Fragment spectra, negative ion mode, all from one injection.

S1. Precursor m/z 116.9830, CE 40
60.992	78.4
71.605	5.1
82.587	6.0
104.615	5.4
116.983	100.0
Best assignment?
C3HO5-; most likely C3H2O5 as [M-H]-. No structure assigned. A better scan would help confirm this. Confidence 0.92. Elutes at 333 s.
Structure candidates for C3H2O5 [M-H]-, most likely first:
  O=C1OC(=O)C(O)O1 (in silico): 0.13
  carboxy 2-oxoacetate, O=CC(=O)OC(=O)O: 0.13
  something else: 0.74
Peaks:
  m/z 60.992 CHO3- loss of C2O2
  m/z 116.983 C3HO5- (precursor)

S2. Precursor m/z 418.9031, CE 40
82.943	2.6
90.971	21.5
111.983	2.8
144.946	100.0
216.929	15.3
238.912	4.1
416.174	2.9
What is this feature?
Reads as inorganic or metal-containing ion. Confidence 0.80. Elutes at 335 s.

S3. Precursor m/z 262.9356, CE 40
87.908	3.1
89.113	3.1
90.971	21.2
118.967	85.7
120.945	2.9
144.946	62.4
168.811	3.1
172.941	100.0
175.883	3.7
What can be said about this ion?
Reads as inorganic or metal-containing ion. Confidence 0.80. Elutes at 337 s.

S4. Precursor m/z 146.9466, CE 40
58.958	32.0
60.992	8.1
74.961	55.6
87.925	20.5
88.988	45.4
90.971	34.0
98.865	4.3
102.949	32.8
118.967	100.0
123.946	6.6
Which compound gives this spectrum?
Reads as inorganic or metal-containing ion. Confidence 0.80. The spectrum may be mixed. Elutes at 337 s.

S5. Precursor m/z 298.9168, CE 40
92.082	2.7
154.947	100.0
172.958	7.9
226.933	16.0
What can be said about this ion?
Reads as inorganic or metal-containing ion. Confidence 0.80. Elutes at 339 s.

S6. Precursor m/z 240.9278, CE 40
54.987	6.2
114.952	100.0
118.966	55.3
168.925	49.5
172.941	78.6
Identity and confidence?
Reads as inorganic or metal-containing ion. Confidence 0.80. Elutes at 340 s.

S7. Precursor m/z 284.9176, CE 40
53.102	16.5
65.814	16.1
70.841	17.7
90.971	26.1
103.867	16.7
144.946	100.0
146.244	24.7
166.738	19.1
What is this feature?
Reads as inorganic or metal-containing ion. A better scan would help confirm this. Confidence 0.78. Elutes at 343 s.

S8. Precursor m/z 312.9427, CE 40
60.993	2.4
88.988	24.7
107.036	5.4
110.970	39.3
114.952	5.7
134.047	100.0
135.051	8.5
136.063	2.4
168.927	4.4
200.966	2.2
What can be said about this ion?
Reads as inorganic or metal-containing ion. Confidence 0.80. Elutes at 344 s.

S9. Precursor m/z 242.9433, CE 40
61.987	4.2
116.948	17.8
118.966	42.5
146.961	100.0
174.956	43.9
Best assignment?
Reads as inorganic or metal-containing ion. Confidence 0.80. Elutes at 346 s.

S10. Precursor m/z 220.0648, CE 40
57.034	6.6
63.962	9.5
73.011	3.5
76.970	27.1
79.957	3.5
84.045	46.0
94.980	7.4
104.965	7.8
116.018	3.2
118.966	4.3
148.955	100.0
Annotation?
C8H14NO4S-; most likely C8H15NO4S as [M-H]-. No structure assigned. Much of the strong signal is not assigned to this ion. Elutes at 351 s.

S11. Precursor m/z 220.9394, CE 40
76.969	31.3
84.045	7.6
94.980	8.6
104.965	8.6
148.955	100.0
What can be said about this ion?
Reads as inorganic or metal-containing ion. Confidence 0.80. Elutes at 351 s.

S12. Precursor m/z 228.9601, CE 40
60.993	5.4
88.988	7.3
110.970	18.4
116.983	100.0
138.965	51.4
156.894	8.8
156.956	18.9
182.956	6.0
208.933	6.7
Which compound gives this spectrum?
Reads as inorganic or metal-containing ion. Confidence 0.80. Elutes at 352 s.

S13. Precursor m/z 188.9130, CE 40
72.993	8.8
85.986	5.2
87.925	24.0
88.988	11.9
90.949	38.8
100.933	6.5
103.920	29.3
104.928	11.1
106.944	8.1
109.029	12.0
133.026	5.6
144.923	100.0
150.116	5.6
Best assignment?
Reads as inorganic or metal-containing ion. Confidence 0.80. Elutes at 352 s.

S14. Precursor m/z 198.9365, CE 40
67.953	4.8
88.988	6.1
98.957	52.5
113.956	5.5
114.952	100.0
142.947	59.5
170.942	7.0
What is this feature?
Reads as inorganic or metal-containing ion. Confidence 0.80. Elutes at 352 s.

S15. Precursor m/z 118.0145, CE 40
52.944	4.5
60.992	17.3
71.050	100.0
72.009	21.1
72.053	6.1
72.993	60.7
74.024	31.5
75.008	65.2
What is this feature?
Composition C3H4NO4-; not identified further. Confidence 1.00. The spectrum may be mixed. Elutes at 353 s.
Peaks:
  m/z 60.992 CHO3- loss of C2H3NO
  m/z 72.009 C2H2NO2- loss of CH2O2
  m/z 72.993 C2HO3- loss of CH3NO
  m/z 74.024 C2H4NO2- loss of CO2
  m/z 75.008 C2H3O3- loss of HNCO

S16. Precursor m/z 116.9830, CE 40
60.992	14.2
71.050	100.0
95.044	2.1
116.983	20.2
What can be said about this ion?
Composition C3HO5-; not identified further. Elutes at 354 s.

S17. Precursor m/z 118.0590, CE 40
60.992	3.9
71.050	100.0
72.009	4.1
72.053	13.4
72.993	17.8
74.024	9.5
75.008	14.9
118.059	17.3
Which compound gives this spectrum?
Composition C5H9O3-; not identified further. What was isolated is the M+1 isotope of that ion. Confidence 0.98. The spectrum may be mixed. Elutes at 355 s.

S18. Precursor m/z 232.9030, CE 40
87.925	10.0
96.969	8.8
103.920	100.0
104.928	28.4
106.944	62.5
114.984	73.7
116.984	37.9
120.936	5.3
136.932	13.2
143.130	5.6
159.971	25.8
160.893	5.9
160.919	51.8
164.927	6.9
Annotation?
Reads as inorganic or metal-containing ion. Confidence 0.80. Elutes at 355 s.

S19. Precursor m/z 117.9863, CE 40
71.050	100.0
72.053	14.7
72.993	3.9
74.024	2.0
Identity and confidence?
Composition C3HO5-; not identified further. What was isolated is the M+1 isotope of that ion. The spectrum may be mixed. Elutes at 356 s.

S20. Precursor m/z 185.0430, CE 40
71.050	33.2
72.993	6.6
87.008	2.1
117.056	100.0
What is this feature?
C6H10NaO5-; most likely C5H10O3 as [M-H+HCOONa]-. No structure assigned. This ion alone may not settle the call. Confidence 0.74. Elutes at 357 s.
Peaks:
  m/z 71.050 C4H7O-
  m/z 72.993 C2HO3-
  m/z 117.056 C5H9O3- loss of CHNaO2

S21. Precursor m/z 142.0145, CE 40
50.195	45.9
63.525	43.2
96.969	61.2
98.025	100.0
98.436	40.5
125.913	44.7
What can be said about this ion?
Composition C5H4NO4-; not identified further. Much of the strong signal is not assigned to this ion. Elutes at 358 s.

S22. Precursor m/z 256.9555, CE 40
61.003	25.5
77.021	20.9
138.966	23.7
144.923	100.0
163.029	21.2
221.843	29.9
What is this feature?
Reads as inorganic or metal-containing ion. A better scan would help confirm this. Confidence 0.78. Elutes at 363 s.

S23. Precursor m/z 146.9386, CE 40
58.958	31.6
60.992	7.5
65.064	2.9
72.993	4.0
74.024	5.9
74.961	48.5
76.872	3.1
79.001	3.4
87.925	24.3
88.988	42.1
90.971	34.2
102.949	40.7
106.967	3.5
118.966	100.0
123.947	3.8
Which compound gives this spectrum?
Reads as inorganic or metal-containing ion. Confidence 0.80. The spectrum may be mixed. Elutes at 363 s.

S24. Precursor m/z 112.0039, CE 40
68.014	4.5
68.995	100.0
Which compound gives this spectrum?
Composition C4H2NO3-; not identified further. A better scan would help confirm this. Much of the strong signal is not assigned to this ion. Elutes at 365 s.

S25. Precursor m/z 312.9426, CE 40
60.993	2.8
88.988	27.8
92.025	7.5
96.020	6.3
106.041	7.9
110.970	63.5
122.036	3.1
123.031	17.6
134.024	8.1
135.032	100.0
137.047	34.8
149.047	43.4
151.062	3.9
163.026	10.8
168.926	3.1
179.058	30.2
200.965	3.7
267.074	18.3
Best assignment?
Reads as inorganic or metal-containing ion. A better scan would help confirm this. Confidence 0.78. The spectrum may be mixed. Elutes at 367 s.

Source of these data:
Sample origin: Canis lupus familiaris
Instrument: Thermo Q Exactive Orbitrap
Preparation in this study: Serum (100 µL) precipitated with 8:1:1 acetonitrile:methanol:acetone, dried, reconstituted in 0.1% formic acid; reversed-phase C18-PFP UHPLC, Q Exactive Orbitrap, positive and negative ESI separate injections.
Material: serum
Run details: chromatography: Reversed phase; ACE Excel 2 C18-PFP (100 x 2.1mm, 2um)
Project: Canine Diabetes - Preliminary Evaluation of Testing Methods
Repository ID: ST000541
